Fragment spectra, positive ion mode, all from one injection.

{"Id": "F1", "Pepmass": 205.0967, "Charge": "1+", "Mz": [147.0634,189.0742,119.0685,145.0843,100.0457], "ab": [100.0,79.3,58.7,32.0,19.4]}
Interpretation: Best ion formula, uncertain: C11H13N2O2+. Much of the strong signal is not assigned to this ion. Eluted at 5.9 min. Collision energy 50.

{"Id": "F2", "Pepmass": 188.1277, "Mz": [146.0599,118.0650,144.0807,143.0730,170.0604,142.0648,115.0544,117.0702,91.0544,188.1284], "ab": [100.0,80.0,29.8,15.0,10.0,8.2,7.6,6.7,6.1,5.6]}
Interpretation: Best ion formula, uncertain: C9H18NO3+. A better scan would help confirm this. Much of the strong signal is not assigned to this ion. The spectrum may be mixed. Eluted at 5.9 min. Collision energy 50.

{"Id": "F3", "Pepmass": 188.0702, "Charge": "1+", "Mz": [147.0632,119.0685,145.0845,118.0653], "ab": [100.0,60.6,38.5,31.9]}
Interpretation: Likely siloxane background ion. Confidence 0.95. Eluted at 5.9 min. Collision energy 50.

{"Id": "F4", "Pepmass": 199.1800, "Charge": "1+", "Mz": [74.0965,94.0705,122.9185,146.9082], "ab": [100.0,34.3,32.6,30.2], "annotation": ["C4H12N+","","",""]}
Interpretation: Likely formula C11H22N2O ([M+H]+, ion C11H23N2O+). Likely class: Organic carbonic acids and derivatives. A better scan would help confirm this. Confidence 0.86. Eluted at 5.9 min. Collision energy 50.
Chance of each structure for C11H22N2O [M+H]+: 3-cyclohexyl-1,1-diethylurea, CCN(CC)C(=O)NC1CCCCC1 (36%); not listed (64%)

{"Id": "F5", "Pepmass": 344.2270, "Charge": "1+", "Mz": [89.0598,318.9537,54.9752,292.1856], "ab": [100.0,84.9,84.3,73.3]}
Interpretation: Likely heptaethylene glycol, OCCOCCOCCOCCOCCOCCOCCO (C14H30O8, [M+NH4]+). Eluted at 5.9 min. Collision energy 50.

{"Id": "F6", "Pepmass": 176.1388, "Mz": [85.0283,60.0807,117.0544,71.0491,118.0861,57.0334,75.0440,43.0178], "ab": [100.0,63.8,43.4,21.2,17.3,13.0,12.7,11.3], "annotation": ["C4H5O2+","C3H10N+","","C4H7O+","C5H12NO2+","C3H5O+","C3H7O2+","C2H3O+"]}
Interpretation: Best ion formula, uncertain: C7H18N3O2+. Confidence 0.57. The spectrum may be mixed. Eluted at 5.9 min. Collision energy 50.
Chance of each structure for C7H18N3O2 [M]+: C[N+](C)(C)CC(O)CC(=O)NN (in silico) (14%); not listed (86%)

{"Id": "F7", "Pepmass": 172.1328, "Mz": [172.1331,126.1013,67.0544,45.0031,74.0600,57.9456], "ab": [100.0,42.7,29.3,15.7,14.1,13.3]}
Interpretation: Likely formula C9H17NO2 ([M+H]+, ion C9H18NO2+). Eluted at 5.9 min. Collision energy 50.

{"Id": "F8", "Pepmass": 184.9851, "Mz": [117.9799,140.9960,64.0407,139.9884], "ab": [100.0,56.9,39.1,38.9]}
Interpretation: Likely inorganic or metal-containing ion. A better scan would help confirm this. Confidence 0.78. Eluted at 5.9 min. Collision energy 50.

{"Id": "F9", "Pepmass": 383.1375, "Mz": [127.0323,280.0748,67.0414,111.0552,335.1467,357.9662,59.0076,339.1459,60.9309,181.8262,64.0698], "ab": [100.0,96.1,70.3,66.2,54.9,54.8,53.1,52.0,50.6,47.4,45.6], "annotation": ["C5H7N2S+","C12H14N3O3S+","","C5H7N2O+","C16H21N3O5+•","","","","","",""]}
Interpretation: Best ion formula, uncertain: C16H23N4O5S+. A better scan would help confirm this. Confidence 0.77. Eluted at 5.9 min. Collision energy 50.

{"Id": "F10", "Pepmass": 118.0683, "Mz": [59.0728,58.0650], "ab": [100.0,44.9], "annotation": ["","C3H8N+"]}
Interpretation: Best ion formula, uncertain: C5H12NS+. Confidence 0.59. The spectrum may be mixed. Eluted at 5.9 min. Collision energy 50.

{"Id": "F11", "Pepmass": 132.1016, "Mz": [86.0963,69.0698,132.1017,44.0494], "ab": [100.0,12.5,12.0,9.2], "annotation": ["C5H12N+","C5H9+","C6H14NO2+ (precursor)","C2H6N+"]}
Interpretation: Likely Leucine, CC(C)CC(N)C(=O)O or a close isomer (C6H13NO2, [M+H]+). Likely class: Carboxylic acids and derivatives. Confidence 0.82. Eluted at 5.9 min. Collision energy 50.
Chance of each structure for C6H13NO2 [M+H]+: Leucine, CC(C)CC(N)C(=O)O (82%); not listed (18%)

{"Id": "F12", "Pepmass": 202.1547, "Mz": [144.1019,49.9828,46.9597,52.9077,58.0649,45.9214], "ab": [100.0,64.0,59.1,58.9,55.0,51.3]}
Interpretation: Composition C9H20N3O2+; not identified further. A better scan would help confirm this. Much of the strong signal is not assigned to this ion. Eluted at 5.9 min. Collision energy 50.

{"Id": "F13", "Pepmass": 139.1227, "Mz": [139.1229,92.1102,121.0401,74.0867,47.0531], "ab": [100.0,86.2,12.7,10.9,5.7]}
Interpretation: Composition C8H15N2+; not identified further. A better scan would help confirm this. Much of the strong signal is not assigned to this ion. The spectrum may be mixed. Eluted at 5.9 min. Collision energy 50.

{"Id": "F14", "Pepmass": 229.1542, "Charge": "1+", "Mz": [229.1544,70.0650,142.0861,60.0807,58.0651,114.0546,124.0754,59.0727,170.0813,114.0911,96.0807], "ab": [100.0,51.8,43.4,10.7,9.4,4.9,4.0,2.3,2.3,2.2,2.1], "annotation": ["C11H21N2O3+ (precursor)","C4H8N+","C7H12NO2+","C3H10N+","C3H8N+","C5H8NO2+","C7H10NO+","","C8H12NO3+","C6H12NO+","C6H10N+"]}
Interpretation: [M]+ of C11H21N2O3; a weak lead is Tmap, CC(C(=O)N1CCCC1C(=O)[O-])[N+](C)(C)C or something close to it. Confidence 0.51. Eluted at 5.9 min. Collision energy 50.
Chance of each structure for C11H20N2O3 [M]+: Tmap, CC(C(=O)N1CCCC1C(=O)[O-])[N+](C)(C)C (41%); not listed (59%)

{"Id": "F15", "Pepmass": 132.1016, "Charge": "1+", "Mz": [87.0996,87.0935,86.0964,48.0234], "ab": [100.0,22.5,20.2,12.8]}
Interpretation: Likely formula C6H13NO2 ([M+H]+, ion C6H14NO2+). Much of the strong signal is not assigned to this ion. Eluted at 5.9 min. Collision energy 50.

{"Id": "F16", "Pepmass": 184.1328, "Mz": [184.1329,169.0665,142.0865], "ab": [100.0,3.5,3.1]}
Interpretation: Best ion formula, uncertain: C10H18NO2+. Eluted at 5.9 min. Collision energy 50.

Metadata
Sample origin: Homo sapiens (uninfected)
Mass spectrometer: Thermo Orbitrap Exploris 240
Health: uninfected
Time: 8 h
Material: red blood cells
Dose: 41 µM
Run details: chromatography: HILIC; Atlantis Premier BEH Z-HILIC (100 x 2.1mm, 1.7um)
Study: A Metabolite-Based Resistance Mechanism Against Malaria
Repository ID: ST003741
